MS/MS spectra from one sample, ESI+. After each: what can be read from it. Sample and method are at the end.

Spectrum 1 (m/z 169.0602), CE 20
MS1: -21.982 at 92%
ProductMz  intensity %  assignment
114.055  100  C5H8NO2+ (C2HNO lost)
68.050  58  C4H6N+
Assignment: C7H9N2O3+; most likely C7H8N2O3 as [M+H]+. No structure assigned. It comes off at 481 s.
Structure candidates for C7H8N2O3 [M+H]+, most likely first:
  1-(cyanomethyl)-5-oxopyrrolidine-2-carboxylic acid, N#CCN1C(=O)CCC1C(=O)O (12%)
  something else (88%)

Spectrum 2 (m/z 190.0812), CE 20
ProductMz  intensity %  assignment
130.049  100  C5H8NO3+ (CH4N2O lost)
84.044  93  C4H6NO+
Assignment: C6H12N3O4+; most likely C6H11N3O4 as [M+H]+. No structure assigned. It comes off at 445 s.
Structure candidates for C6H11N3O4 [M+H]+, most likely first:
  5-amino-2-(carbamoylamino)-5-oxopentanoic acid, NC(=O)CCC(NC(N)=O)C(=O)O (13%)
  2-Guanidinopentanedioic acid, NC(N)=NC(CCC(=O)O)C(=O)O (11%)
  something else (76%)

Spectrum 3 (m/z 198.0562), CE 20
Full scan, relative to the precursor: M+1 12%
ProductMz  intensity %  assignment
180.045  100  C7H11NNaOS+ (H2O lost)
105.033  93  C7H5O+ (H8NNaOS lost)
Assignment: C7H13NNaO2S+; most likely C7H13NO2S as [M+Na]+. No structure assigned. Another ion of the same compound would help confirm this. It comes off at 325 s.

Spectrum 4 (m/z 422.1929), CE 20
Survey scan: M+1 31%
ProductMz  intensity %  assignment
244.139  11
243.134  98  C11H19N2O4+
197.126  33  C10H17N2O2+
180.064  100  C9H10NO3+
132.102  28  C6H14NO2+
105.034  100  C7H5O+
Assignment: Ion formula probably C20H28N3O7+. It comes off at 320 s.
Structure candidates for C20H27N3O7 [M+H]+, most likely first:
  CC(C)CC(NC(=O)C(N)CCC(=O)O)C(=O)NC(C(=O)O)C(=O)c1ccccc1 (in silico) (11%)
  something else (89%)

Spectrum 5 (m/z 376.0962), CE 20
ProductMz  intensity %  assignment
229.034  6
228.032  44  C9H10NO4S+
210.022  10  C9H8NO3S+
198.075  12  C9H12NO4+
181.071  21
180.065  6  C9H10NO3+
179.025  15
150.074  9
149.070  100  C8H9N2O+
135.067  10
Assignment: Likely COc1ccc2nc(S(=O)Cc3ncc(C(=O)O)c(OC)c3C)[nH]c2c1 (C17H17N3O5S, [M+H]+). It comes off at 325 s.
Structure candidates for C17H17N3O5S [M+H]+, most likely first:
  COc1ccc2nc(S(=O)Cc3ncc(C(=O)O)c(OC)c3C)[nH]c2c1 (75%)
  something else (25%)

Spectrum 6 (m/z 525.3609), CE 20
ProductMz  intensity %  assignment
523.359  11
522.357  5
507.364  2
506.359  6
341.305  1
258.110  2
186.077  1
185.076  8
184.072  100  C5H15NO4P+
124.999  1
105.111  5
104.107  79  C5H14NO+
86.096  4
Assignment: Ion formula probably C25H54N2O7P+. Likely class: Glycerophospholipids. It comes off at 398 s.

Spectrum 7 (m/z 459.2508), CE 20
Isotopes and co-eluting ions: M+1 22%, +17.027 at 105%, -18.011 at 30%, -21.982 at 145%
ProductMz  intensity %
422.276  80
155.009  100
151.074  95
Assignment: A weak lead: LPA 18:1, C21H41O7P, [M+Na]+. Another ion of the same compound would help confirm this. It comes off at 421 s.

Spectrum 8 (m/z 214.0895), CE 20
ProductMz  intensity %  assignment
151.098  100
136.075  63  C8H10NO+ (C2H6OS lost)
121.088  25
Assignment: C10H16NO2S+; most likely C10H15NO2S as [M+H]+. No structure assigned. Likely class: Pyridines and derivatives. It comes off at 321 s.
Structure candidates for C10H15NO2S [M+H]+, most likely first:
  4-methoxy-3,5-dimethyl-2-(methylsulfinylmethyl)pyridine, COc1c(C)cnc(CS(C)=O)c1C (45%)
  something else (55%)

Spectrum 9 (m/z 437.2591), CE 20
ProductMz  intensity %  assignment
419.260  27  C21H40O6P+ (H2O lost)
417.242  25
339.290  42  C21H39O3+ (H3PO4 lost)
337.274  53  C21H37O3+ (H5O4P lost)
263.237  27  C18H31O+
155.009  100  C3H8O5P+
98.984  29  H4O4P+
Assignment: A weak lead: LPA 18:1, C21H41O7P, [M+H]+. It comes off at 410 s.

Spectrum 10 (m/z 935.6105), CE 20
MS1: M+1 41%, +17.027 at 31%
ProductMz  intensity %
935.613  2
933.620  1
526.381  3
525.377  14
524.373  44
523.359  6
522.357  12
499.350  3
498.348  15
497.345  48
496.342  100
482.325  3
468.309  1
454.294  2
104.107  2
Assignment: A weak lead: LPC 14:0, C22H46NO7P, [2M+H]+. Another ion of the same compound would help confirm this. It comes off at 345 s.

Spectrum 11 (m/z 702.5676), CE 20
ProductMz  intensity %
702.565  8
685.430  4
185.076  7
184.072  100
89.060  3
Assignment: Probably SM 34:2;O2, C39H77N2O6P, as [M+H]+. What was isolated is the M+1 isotope of that ion. It comes off at 368 s.

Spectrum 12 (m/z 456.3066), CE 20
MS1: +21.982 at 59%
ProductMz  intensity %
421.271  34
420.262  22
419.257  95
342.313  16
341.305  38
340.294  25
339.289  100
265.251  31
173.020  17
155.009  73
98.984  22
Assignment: Ion formula probably C21H47NO7P+. It comes off at 475 s.

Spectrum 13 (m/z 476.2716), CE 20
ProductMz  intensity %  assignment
459.253  55  C23H40O7P+ (NH3 lost)
443.255  52
441.238  56  C23H38O6P+ (H2O + NH3 lost)
363.289  67
362.279  29
361.275  99
289.252  52  C20H33O+
288.240  30
287.238  100  C20H31O+
269.224  53  C20H29+
203.177  54  C15H23+
173.019  69  C3H10O6P+
155.008  34
107.086  27  C8H11+
105.070  28  C8H9+
104.108  48
98.984  77  H4O4P+
Assignment: Ion formula probably C23H43NO7P+. It comes off at 386 s.

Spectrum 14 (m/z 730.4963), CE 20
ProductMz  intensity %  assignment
613.417  70
496.341  89  C24H51NO7P+
184.071  100  C5H15NO4P+
Assignment: A weak lead: PS 33:1, C39H74NO10P, [M+H-H2O]+. It comes off at 490 s.

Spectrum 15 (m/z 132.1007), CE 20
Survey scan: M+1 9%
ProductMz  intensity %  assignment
132.101  23  C6H14NO2+ precursor
130.049  11
85.048  15
84.044  100  C4H6NO+ (C2H8O lost)
73.065  5  C4H9O+ (C2H5NO lost)
Assignment: Composition C6H14NO2+; not identified further. This scan alone may not settle the call. It comes off at 467 s.
Structure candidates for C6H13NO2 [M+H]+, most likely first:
  Leucine, CC(C)CC(N)C(=O)O (10%)
  Aminocaproic acid, NCCCCCC(=O)O (5%)
  Isoleucine, CCC(C)C(N)C(=O)O (4%)
  something else (81%)

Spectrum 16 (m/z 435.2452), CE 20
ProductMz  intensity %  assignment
337.273  100  C21H37O3+ (H3PO4 lost)
263.237  70  C18H31O+
155.009  71  C3H8O5P+
Assignment: Probably LPA 18:2, C21H39O7P, as [M+H]+. It comes off at 503 s.

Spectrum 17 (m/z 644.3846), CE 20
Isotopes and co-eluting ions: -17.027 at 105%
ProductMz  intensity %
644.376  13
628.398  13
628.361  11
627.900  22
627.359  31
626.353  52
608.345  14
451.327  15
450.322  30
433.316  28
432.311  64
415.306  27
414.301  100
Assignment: C32H55N2O11+; most likely C32H51NO11 as [M+NH4]+. No structure assigned. What was isolated is the M+1 isotope of that ion. It comes off at 403 s.

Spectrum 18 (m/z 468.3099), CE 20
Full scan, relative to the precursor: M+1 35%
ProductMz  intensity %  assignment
468.308  100  C22H47NO7P+ precursor
393.241  62  C19H38O6P+ (C3H9NO lost)
313.273  50  C19H37O3+
184.072  60  C5H15NO4P+
155.009  34  C3H8O5P+
104.107  78  C5H14NO+
Assignment: Ion formula probably C22H47NO7P+. It comes off at 450 s.

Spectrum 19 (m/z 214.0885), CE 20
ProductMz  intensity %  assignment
151.098  100
136.075  90  C8H10NO+ (C2H6OS lost)
Assignment: C10H16NO2S+; most likely C10H15NO2S as [M+H]+. No structure assigned. Likely class: Pyridines and derivatives. It comes off at 368 s.
Structure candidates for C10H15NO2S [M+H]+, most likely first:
  4-methoxy-3,5-dimethyl-2-(methylsulfinylmethyl)pyridine, COc1c(C)cnc(CS(C)=O)c1C (45%)
  something else (55%)

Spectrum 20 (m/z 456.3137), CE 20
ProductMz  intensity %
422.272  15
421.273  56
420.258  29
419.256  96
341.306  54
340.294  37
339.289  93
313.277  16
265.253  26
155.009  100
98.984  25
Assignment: Probably LPA 18:0, C21H43O7P, as [M+NH4]+. It comes off at 423 s.

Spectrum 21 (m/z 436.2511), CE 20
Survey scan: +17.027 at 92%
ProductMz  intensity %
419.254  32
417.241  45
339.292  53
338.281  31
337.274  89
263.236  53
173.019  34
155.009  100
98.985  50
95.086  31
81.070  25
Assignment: Probably LPA 18:2, C21H39O7P, as [M+H]+. What was isolated is the M+1 isotope of that ion. It comes off at 387 s.

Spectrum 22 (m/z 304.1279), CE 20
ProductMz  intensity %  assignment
158.058  10  C10H8NO+
147.075  13  C5H11N2O3+
131.070  9
130.065  100  C9H8N+ indolylmethyl (quinolinium)
130.050  17  C5H8NO3+
129.066  9  C5H9N2O2+
Assignment: Likely indol-3-ylacetylglutamine, NC(=O)CCC(NC(=O)Cc1c[nH]c2ccccc12)C(=O)O (C15H17N3O4, [M+H]+). Likely class: Carboxylic acids and derivatives. It comes off at 378 s.
Structure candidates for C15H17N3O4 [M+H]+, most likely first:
  indol-3-ylacetylglutamine, NC(=O)CCC(NC(=O)Cc1c[nH]c2ccccc12)C(=O)O (71%)
  something else (29%)

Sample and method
Species: Homo sapiens
Instrument: Bruker Impact II QqTOF
This injection: material: serum; clinical group: compensated NAFLD-related cirrhosis; method: HILIC; SeQuant ZIC-pHILIC Column; Bruker Impact II QqTOF; chromatography: HILIC; SeQuant ZIC-pHILIC Column
Study: Cirrhosis-related metabolomics study
